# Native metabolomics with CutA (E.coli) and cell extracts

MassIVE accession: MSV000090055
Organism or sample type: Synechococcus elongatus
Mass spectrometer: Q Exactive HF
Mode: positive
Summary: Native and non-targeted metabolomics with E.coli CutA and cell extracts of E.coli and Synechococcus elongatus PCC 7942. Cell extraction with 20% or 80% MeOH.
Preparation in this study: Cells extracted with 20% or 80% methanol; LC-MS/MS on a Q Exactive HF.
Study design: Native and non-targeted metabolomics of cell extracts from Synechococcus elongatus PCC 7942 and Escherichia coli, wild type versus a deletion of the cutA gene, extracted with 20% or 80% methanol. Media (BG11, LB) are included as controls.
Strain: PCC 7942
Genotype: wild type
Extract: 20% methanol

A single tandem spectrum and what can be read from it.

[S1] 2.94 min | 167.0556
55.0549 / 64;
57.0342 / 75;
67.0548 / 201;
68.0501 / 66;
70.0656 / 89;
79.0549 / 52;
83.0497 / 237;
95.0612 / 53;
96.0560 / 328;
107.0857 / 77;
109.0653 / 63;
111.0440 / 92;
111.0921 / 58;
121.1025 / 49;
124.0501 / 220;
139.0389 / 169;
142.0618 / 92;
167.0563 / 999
Precursor loses HNCO to 124.0501. Small ions: 139.0389 C7H7O3+, 96.0560 C4H6N3+. No formula scored well. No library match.
